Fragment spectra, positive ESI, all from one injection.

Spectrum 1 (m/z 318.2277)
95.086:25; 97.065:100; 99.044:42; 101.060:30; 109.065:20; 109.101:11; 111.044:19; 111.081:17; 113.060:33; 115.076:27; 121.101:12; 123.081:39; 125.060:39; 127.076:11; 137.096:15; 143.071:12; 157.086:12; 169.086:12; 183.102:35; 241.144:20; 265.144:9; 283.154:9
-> Ion C16H32NO5+, likely [M+NH4]+ of C16H28O5; structure open. (p = 0.86). Retention 3.1 min.
Peaks:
  241.144 = C13H21O4+ (C3H11NO lost)
  169.086 = C9H13O3+
  157.086 = C8H13O3+
  143.071 = C7H11O3+
  127.076 = C7H11O2+
  125.060 = C7H9O2+
  115.076 = C6H11O2+
  113.060 = C6H9O2+
  111.081 = C7H11O+
  111.044 = C6H7O2+
  109.101 = C8H13+
  109.065 = C7H9O+
  101.060 = C5H9O2+
  99.044 = C5H7O2+
  97.065 = C6H9O+
  95.086 = C7H11+

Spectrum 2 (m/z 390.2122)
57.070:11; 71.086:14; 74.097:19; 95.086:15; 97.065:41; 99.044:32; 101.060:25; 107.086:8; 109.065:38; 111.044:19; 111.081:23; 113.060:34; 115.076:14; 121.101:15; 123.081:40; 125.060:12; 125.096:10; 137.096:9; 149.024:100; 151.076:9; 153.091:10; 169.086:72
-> Ion C18H32NO8+, likely [M+NH4]+ of C18H28O8; structure open. (p = 0.85). Retention 3.1 min.
Peaks:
  169.086 = C9H13O3+
  153.091 = C9H13O2+
  151.076 = C9H11O2+
  149.024 = C8H5O3+
  125.096 = C8H13O+
  125.060 = C7H9O2+
  115.076 = C6H11O2+
  113.060 = C6H9O2+
  111.081 = C7H11O+
  111.044 = C6H7O2+
  109.065 = C7H9O+
  107.086 = C8H11+
  101.060 = C5H9O2+
  99.044 = C5H7O2+
  97.065 = C6H9O+
  95.086 = C7H11+
  71.086 = C5H11+
  57.070 = C4H9+

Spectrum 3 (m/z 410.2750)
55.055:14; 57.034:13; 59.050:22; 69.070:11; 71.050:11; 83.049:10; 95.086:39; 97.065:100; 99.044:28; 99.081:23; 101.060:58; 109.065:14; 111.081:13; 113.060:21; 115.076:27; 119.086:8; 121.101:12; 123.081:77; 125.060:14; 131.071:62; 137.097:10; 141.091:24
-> Ion C19H40NO8+, likely [M+NH4]+ of C19H36O8; structure open. (p = 0.82). Retention 3.1 min.
Peaks:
  141.091 = C8H13O2+
  131.071 = C6H11O3+
  125.060 = C7H9O2+
  119.086 = C9H11+
  115.076 = C6H11O2+
  113.060 = C6H9O2+
  111.081 = C7H11O+
  109.065 = C7H9O+
  101.060 = C5H9O2+
  99.081 = C6H11O+
  99.044 = C5H7O2+
  97.065 = C6H9O+
  95.086 = C7H11+
  83.049 = C5H7O+
  71.050 = C4H7O+
  69.070 = C5H9+
  59.050 = C3H7O+
  57.034 = C3H5O+
  55.055 = C4H7+

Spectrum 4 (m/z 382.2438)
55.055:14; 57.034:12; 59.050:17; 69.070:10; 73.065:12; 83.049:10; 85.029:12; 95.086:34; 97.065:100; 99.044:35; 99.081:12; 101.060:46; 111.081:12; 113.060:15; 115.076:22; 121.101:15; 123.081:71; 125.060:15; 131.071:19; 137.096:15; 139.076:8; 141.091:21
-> Ion C17H36NO8+, likely [M+NH4]+ of C17H32O8; structure open. (p = 0.80). Retention 3.2 min.
Peaks:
  141.091 = C8H13O2+
  139.076 = C8H11O2+
  131.071 = C6H11O3+
  125.060 = C7H9O2+
  115.076 = C6H11O2+
  113.060 = C6H9O2+
  111.081 = C7H11O+
  101.060 = C5H9O2+
  99.081 = C6H11O+
  99.044 = C5H7O2+
  97.065 = C6H9O+
  95.086 = C7H11+
  85.029 = C4H5O2+
  83.049 = C5H7O+
  73.065 = C4H9O+
  69.070 = C5H9+
  59.050 = C3H7O+
  57.034 = C3H5O+
  55.055 = C4H7+

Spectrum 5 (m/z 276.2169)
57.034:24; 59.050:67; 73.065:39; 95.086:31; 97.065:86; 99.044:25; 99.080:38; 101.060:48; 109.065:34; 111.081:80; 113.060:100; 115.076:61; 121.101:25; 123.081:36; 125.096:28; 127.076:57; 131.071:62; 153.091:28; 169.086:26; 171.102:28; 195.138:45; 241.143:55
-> Ion C14H30NO4+, likely [M+NH4]+ of C14H26O4; structure open. A better scan would help confirm this. (p = 0.73). Retention 3.2 min.
Peaks:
  195.138 = C12H19O2+ (C2H11NO2 lost)
  131.071 = C6H11O3+
  127.076 = C7H11O2+
  125.096 = C8H13O+
  115.076 = C6H11O2+
  113.060 = C6H9O2+
  111.081 = C7H11O+
  109.065 = C7H9O+
  101.060 = C5H9O2+
  99.080 = C6H11O+
  99.044 = C5H7O2+
  97.065 = C6H9O+
  95.086 = C7H11+
  73.065 = C4H9O+
  59.050 = C3H7O+
  57.034 = C3H5O+

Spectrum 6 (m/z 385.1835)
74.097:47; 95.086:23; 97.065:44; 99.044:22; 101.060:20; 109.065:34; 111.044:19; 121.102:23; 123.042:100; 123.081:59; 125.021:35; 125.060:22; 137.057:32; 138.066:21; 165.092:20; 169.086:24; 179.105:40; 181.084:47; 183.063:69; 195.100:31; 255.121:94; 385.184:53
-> Ion C17H30NaO8+, likely [M+Na]+ of C17H30O8; structure open. (p = 0.82). Retention 3.2 min.
Peaks:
  385.184 = precursor
  255.121 = C11H20NaO5+
  195.100 = C9H16NaO3+
  183.063 = C7H12NaO4+
  181.084 = C8H14NaO3+
  179.105 = C9H16NaO2+
  169.086 = C9H13O3+
  165.092 = C10H13O2+
  137.057 = C6H10NaO2+
  125.060 = C7H9O2+
  125.021 = C4H6NaO3+
  123.042 = C5H8NaO2+
  111.044 = C6H7O2+
  109.065 = C7H9O+
  101.060 = C5H9O2+
  99.044 = C5H7O2+
  97.065 = C6H9O+
  95.086 = C7H11+

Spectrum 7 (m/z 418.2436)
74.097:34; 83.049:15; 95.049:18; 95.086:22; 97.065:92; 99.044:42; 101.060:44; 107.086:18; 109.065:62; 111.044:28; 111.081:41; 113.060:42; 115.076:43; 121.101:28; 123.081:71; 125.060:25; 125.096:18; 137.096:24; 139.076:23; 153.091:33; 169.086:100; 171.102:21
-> Ion formula probably C20H36NO8+. (p = 0.80). Retention 3.2 min.
Peaks:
  171.102 = C9H15O3+
  169.086 = C9H13O3+
  153.091 = C9H13O2+
  139.076 = C8H11O2+
  125.096 = C8H13O+
  125.060 = C7H9O2+
  115.076 = C6H11O2+
  113.060 = C6H9O2+
  111.081 = C7H11O+
  111.044 = C6H7O2+
  109.065 = C7H9O+
  107.086 = C8H11+
  101.060 = C5H9O2+
  99.044 = C5H7O2+
  97.065 = C6H9O+
  95.086 = C7H11+
  95.049 = C6H7O+
  83.049 = C5H7O+

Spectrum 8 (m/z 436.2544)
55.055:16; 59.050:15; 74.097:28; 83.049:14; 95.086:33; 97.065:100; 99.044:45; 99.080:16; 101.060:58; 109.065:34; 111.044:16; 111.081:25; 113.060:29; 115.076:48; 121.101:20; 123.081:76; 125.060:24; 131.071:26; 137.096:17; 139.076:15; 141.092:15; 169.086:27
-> Ion formula probably C20H38NO9+. (p = 0.87). Retention 3.2 min.
Peaks:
  169.086 = C9H13O3+
  141.092 = C8H13O2+
  139.076 = C8H11O2+
  131.071 = C6H11O3+
  125.060 = C7H9O2+
  115.076 = C6H11O2+
  113.060 = C6H9O2+
  111.081 = C7H11O+
  111.044 = C6H7O2+
  109.065 = C7H9O+
  101.060 = C5H9O2+
  99.080 = C6H11O+
  99.044 = C5H7O2+
  97.065 = C6H9O+
  95.086 = C7H11+
  83.049 = C5H7O+
  59.050 = C3H7O+
  55.055 = C4H7+

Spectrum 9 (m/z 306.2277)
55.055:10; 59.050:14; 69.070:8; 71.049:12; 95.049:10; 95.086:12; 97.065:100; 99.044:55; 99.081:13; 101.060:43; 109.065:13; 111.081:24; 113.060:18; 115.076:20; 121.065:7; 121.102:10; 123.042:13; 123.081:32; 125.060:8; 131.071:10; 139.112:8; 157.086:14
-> Ion C15H32NO5+, likely [M+NH4]+ of C15H28O5; structure open. (p = 0.78). Retention 3.2 min.
Peaks:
  157.086 = C8H13O3+
  139.112 = C9H15O+
  131.071 = C6H11O3+
  125.060 = C7H9O2+
  121.065 = C8H9O+
  115.076 = C6H11O2+
  113.060 = C6H9O2+
  111.081 = C7H11O+
  109.065 = C7H9O+
  101.060 = C5H9O2+
  99.081 = C6H11O+
  99.044 = C5H7O2+
  97.065 = C6H9O+
  95.086 = C7H11+
  95.049 = C6H7O+
  71.049 = C4H7O+
  69.070 = C5H9+
  59.050 = C3H7O+
  55.055 = C4H7+

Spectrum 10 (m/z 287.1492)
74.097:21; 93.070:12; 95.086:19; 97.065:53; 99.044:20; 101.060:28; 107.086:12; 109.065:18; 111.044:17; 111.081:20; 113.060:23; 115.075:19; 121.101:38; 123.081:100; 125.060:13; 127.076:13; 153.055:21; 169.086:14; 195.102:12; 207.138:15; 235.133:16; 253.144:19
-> Ion C14H23O6+, likely [M+H]+ of C14H22O6; structure open. (p = 0.81). Retention 3.2 min.
Peaks:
  207.138 = C13H19O2+ (CH4O4 lost)
  195.102 = C11H15O3+ (C3H8O3 lost)
  169.086 = C9H13O3+
  153.055 = C8H9O3+
  127.076 = C7H11O2+
  125.060 = C7H9O2+
  115.075 = C6H11O2+
  113.060 = C6H9O2+
  111.081 = C7H11O+
  111.044 = C6H7O2+
  109.065 = C7H9O+
  107.086 = C8H11+
  101.060 = C5H9O2+
  99.044 = C5H7O2+
  97.065 = C6H9O+
  95.086 = C7H11+
  93.070 = C7H9+
Chance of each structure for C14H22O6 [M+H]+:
  CC1(C)OC2CC3(C)OC(=O)OCC3OC2(C)CC1O 0.10
  Botcinin H, CC(=O)OC1C(C)C(=O)OC2C(C)C(O)C(C)OC12C 0.06
  other 0.84

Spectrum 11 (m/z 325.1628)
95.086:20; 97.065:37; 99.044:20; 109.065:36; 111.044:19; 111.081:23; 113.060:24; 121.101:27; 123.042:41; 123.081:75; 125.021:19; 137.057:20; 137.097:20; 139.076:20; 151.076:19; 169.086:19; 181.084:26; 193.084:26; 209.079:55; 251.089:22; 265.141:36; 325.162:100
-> Ion formula probably C15H26NaO6+. A better scan would help confirm this. (p = 0.70). Retention 3.2 min.
Peaks:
  325.162 = precursor
  265.141 = C13H22NaO4+ (C2H4O2 lost)
  251.089 = C11H16NaO5+ (C4H10O lost)
  209.079 = C9H14NaO4+
  193.084 = C9H14NaO3+
  181.084 = C8H14NaO3+
  169.086 = C9H13O3+
  151.076 = C9H11O2+
  139.076 = C8H11O2+
  137.057 = C6H10NaO2+
  125.021 = C4H6NaO3+
  123.042 = C5H8NaO2+
  113.060 = C6H9O2+
  111.081 = C7H11O+
  111.044 = C6H7O2+
  109.065 = C7H9O+
  99.044 = C5H7O2+
  97.065 = C6H9O+
  95.086 = C7H11+

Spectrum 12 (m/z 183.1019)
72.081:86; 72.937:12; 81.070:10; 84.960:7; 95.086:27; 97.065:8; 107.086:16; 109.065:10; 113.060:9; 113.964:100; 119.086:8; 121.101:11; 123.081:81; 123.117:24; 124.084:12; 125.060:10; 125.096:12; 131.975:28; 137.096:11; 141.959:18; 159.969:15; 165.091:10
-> Ion C10H15O3+, likely [M+H]+ of C10H14O3; structure open. Some main peaks are unassigned, so the spectrum may be mixed. Retention 3.2 min.

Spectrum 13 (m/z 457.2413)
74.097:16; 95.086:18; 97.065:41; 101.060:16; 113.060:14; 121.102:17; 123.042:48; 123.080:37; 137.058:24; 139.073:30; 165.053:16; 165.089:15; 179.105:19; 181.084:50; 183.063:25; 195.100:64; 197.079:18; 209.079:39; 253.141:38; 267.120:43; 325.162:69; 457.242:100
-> Ion C21H38NaO9+, likely [M+Na]+ of C21H38O9; structure open. (p = 0.81). Retention 3.2 min.
Peaks:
  457.242 = precursor
  325.162 = C15H26NaO6+
  267.120 = C12H20NaO5+
  253.141 = C12H22NaO4+
  209.079 = C9H14NaO4+
  197.079 = C8H14NaO4+
  195.100 = C9H16NaO3+
  183.063 = C7H12NaO4+
  181.084 = C8H14NaO3+
  179.105 = C9H16NaO2+
  165.089 = C8H14NaO2+
  165.053 = C7H10NaO3+
  139.073 = C6H12NaO2+
  137.058 = C6H10NaO2+
  123.042 = C5H8NaO2+
  113.060 = C6H9O2+
  101.060 = C5H9O2+
  97.065 = C6H9O+
  95.086 = C7H11+
Chance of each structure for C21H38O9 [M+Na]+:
  C(COCC(COCCCOCC1CO1)OCCCOCC1CO1)COCC1CO1 0.14
  other 0.86

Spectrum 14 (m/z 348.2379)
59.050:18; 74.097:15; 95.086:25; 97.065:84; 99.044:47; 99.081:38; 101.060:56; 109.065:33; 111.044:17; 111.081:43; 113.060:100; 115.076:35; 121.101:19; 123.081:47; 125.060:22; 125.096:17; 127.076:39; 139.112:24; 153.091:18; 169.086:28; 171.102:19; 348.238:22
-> Ion C17H34NO6+, likely [M+NH4]+ of C17H30O6; structure open. A better scan would help confirm this. (p = 0.73). Retention 3.2 min.
Peaks:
  348.238 = precursor
  171.102 = C9H15O3+
  169.086 = C9H13O3+
  153.091 = C9H13O2+
  139.112 = C9H15O+
  127.076 = C7H11O2+
  125.096 = C8H13O+
  125.060 = C7H9O2+
  115.076 = C6H11O2+
  113.060 = C6H9O2+
  111.081 = C7H11O+
  111.044 = C6H7O2+
  109.065 = C7H9O+
  101.060 = C5H9O2+
  99.081 = C6H11O+
  99.044 = C5H7O2+
  97.065 = C6H9O+
  95.086 = C7H11+
  59.050 = C3H7O+

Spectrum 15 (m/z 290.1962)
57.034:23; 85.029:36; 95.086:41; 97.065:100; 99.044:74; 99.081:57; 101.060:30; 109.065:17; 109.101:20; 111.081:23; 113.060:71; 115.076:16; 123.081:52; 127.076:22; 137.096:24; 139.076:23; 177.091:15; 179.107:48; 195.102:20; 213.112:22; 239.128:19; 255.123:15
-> Ion C14H28NO5+, likely [M+NH4]+ of C14H24O5; structure open. (p = 0.88). Retention 3.3 min.
Peaks:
  213.112 = C11H17O4+ (C3H11NO lost)
  195.102 = C11H15O3+ (C3H13NO2 lost)
  179.107 = C11H15O2+
  177.091 = C11H13O2+
  139.076 = C8H11O2+
  127.076 = C7H11O2+
  115.076 = C6H11O2+
  113.060 = C6H9O2+
  111.081 = C7H11O+
  109.101 = C8H13+
  109.065 = C7H9O+
  101.060 = C5H9O2+
  99.081 = C6H11O+
  99.044 = C5H7O2+
  97.065 = C6H9O+
  95.086 = C7H11+
  85.029 = C4H5O2+
  57.034 = C3H5O+

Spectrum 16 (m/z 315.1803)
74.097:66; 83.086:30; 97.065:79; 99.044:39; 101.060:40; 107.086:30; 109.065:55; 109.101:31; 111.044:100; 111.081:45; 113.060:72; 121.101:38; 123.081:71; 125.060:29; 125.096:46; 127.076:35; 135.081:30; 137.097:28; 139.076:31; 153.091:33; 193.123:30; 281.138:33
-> Ion formula probably C16H27O6+. (p = 0.65). Retention 3.3 min.
Peaks:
  281.138 = C15H21O5+ (CH6O lost)
  193.123 = C12H17O2+
  153.091 = C9H13O2+
  139.076 = C8H11O2+
  135.081 = C9H11O+
  127.076 = C7H11O2+
  125.096 = C8H13O+
  125.060 = C7H9O2+
  113.060 = C6H9O2+
  111.081 = C7H11O+
  111.044 = C6H7O2+
  109.101 = C8H13+
  109.065 = C7H9O+
  107.086 = C8H11+
  101.060 = C5H9O2+
  99.044 = C5H7O2+
  97.065 = C6H9O+
  83.086 = C6H11+

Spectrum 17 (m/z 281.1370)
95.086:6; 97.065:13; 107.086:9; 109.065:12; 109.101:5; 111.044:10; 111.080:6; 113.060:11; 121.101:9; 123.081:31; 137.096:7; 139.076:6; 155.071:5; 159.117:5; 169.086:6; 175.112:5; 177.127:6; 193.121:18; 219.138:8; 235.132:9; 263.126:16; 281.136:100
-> Ion formula probably C13H22NaO5+. A better scan would help confirm this. (p = 0.63). Retention 3.3 min.
Peaks:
  281.136 = precursor
  263.126 = C13H20NaO4+ (H2O lost)
  235.132 = C12H20NaO3+ (CH2O2 lost)
  193.121 = C10H18NaO2+ (C3H4O3 lost)
  177.127 = C12H17O+
  175.112 = C12H15O+
  169.086 = C9H13O3+
  159.117 = C12H15+
  155.071 = C8H11O3+
  139.076 = C8H11O2+
  113.060 = C6H9O2+
  111.080 = C7H11O+
  111.044 = C6H7O2+
  109.101 = C8H13+
  109.065 = C7H9O+
  107.086 = C8H11+
  97.065 = C6H9O+
  95.086 = C7H11+

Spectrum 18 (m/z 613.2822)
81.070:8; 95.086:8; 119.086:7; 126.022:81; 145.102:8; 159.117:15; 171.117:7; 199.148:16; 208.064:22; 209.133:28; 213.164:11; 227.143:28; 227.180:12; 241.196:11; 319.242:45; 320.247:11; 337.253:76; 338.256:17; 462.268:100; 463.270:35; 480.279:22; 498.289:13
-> [M+NH4]+ of C26H45NO10S2; a weak lead is 3-Sulfocholyltaurine, CC(CCC(=O)NCCS(=O)(=O)O)C1CCC2C3C(O)CC4CC(OS(=O)(=O)O)CCC4(C)C3CC(O)C12C or something close to it. Class: Steroids and steroid derivatives. (p = 0.52). Retention 3.3 min.
Peaks:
  480.279 = C22H42NO10+
  241.196 = C18H25+
  227.180 = C17H23+
  227.143 = C16H19O+
  213.164 = C16H21+
  208.064 = C7H14NO4S+
  199.148 = C15H19+
  171.117 = C13H15+
  159.117 = C12H15+
  145.102 = C11H13+
  126.022 = C2H8NO3S+
  119.086 = C9H11+
  95.086 = C7H11+
  81.070 = C6H9+
Chance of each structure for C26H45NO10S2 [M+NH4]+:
  3-Sulfocholyltaurine, CC(CCC(=O)NCCS(=O)(=O)O)C1CCC2C3C(O)CC4CC(OS(=O)(=O)O)CCC4(C)C3CC(O)C12C 0.26
  CC(CCC(=O)NCCS(=O)(=O)O)C1CCC2C3C(OS(=O)(=O)O)CC4CC(O)CCC4(C)C3CC(O)C12C 0.16
  other 0.58

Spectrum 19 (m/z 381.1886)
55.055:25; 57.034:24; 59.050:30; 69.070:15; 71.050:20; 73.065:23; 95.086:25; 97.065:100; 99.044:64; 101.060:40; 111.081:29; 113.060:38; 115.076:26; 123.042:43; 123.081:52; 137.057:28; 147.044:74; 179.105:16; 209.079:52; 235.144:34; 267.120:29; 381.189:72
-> Ion formula probably C18H30NaO7+. (p = 0.61). Retention 3.3 min.
Peaks:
  381.189 = precursor
  267.120 = C12H20NaO5+
  209.079 = C9H14NaO4+
  179.105 = C9H16NaO2+
  147.044 = C9H7O2+
  137.057 = C6H10NaO2+
  123.042 = C5H8NaO2+
  115.076 = C6H11O2+
  113.060 = C6H9O2+
  111.081 = C7H11O+
  101.060 = C5H9O2+
  99.044 = C5H7O2+
  97.065 = C6H9O+
  95.086 = C7H11+
  73.065 = C4H9O+
  71.050 = C4H7O+
  69.070 = C5H9+
  59.050 = C3H7O+
  57.034 = C3H5O+
  55.055 = C4H7+

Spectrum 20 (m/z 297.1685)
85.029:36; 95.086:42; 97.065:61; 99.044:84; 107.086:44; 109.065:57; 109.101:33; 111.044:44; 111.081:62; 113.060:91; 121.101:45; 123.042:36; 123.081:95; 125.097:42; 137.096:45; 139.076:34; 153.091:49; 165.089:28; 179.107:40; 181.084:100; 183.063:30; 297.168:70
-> Fragments with one fitting formula: 125.097 C8H13O+, 111.044 C6H7O2+, 109.101 C8H13+, 107.086 C8H11+, 95.086 C7H11+, 85.029 C4H5O2+. Retention 3.3 min.

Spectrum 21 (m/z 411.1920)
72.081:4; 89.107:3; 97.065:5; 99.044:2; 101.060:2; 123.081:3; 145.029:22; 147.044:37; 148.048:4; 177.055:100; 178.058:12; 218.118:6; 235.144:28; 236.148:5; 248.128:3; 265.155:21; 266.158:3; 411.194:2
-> Likely COc1cc(C=CC(=O)NCCCCNC(=O)C=Cc2ccc(O)cc2)ccc1O (C23H26N2O5, [M+H]+). Class: Cinnamic acids and derivatives. (p = 0.71). Retention 3.3 min.
Peaks:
  411.194 = precursor
  265.155 = C14H21N2O3+
  235.144 = C13H19N2O2+ (*NCCCCNC(=O)C=Cc1ccc(O)cc1)
  218.118 = C13H16NO2+ (*CCCCNC(=O)C=Cc1ccc(O)cc1)
  177.055 = C10H9O3+ feruloyl acylium
  147.044 = C9H7O2+ coumaroyl acylium
  145.029 = C9H5O2+
  97.065 = C6H9O+
Chance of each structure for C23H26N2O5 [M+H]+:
  COc1cc(C=CC(=O)NCCCCNC(=O)C=Cc2ccc(O)cc2)ccc1O 0.71
  Coumaroyl feruloylputrescine, COc1cc(C=CC(=O)N(CCCCN)C(=O)C=Cc2ccc(O)cc2)ccc1O 0.04
  other 0.25

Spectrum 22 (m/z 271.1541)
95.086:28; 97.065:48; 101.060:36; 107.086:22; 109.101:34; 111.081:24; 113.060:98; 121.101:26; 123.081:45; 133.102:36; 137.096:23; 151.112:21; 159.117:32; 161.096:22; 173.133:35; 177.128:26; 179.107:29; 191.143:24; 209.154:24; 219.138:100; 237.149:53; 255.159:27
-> Ion formula C14H23O5+; adduct and structure open. (p = 0.99). Retention 3.4 min.
Peaks:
  209.154 = C13H21O2+ (CH2O3 lost)
  191.143 = C13H19O+ (CH4O4 lost)
  179.107 = C11H15O2+ (C3H8O3 lost)
  177.128 = C12H17O+ (C2H6O4 lost)
  173.133 = C13H17+ (CH6O5 lost)
  161.096 = C11H13O+
  159.117 = C12H15+
  151.112 = C10H15O+
  133.102 = C10H13+
  113.060 = C6H9O2+
  111.081 = C7H11O+
  109.101 = C8H13+
  107.086 = C8H11+
  101.060 = C5H9O2+
  97.065 = C6H9O+
  95.086 = C7H11+

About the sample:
Organism: Mus musculus
Acquired on: Q Exactive
Study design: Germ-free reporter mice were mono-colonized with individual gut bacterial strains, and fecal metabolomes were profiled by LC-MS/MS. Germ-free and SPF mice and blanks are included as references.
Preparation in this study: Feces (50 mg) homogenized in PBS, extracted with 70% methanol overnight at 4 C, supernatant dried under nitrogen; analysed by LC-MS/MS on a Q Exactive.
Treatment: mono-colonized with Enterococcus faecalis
Material: feces
Title: Mono-Colonized GF Reporter Mice
Keywords: Germ-free, Mouse
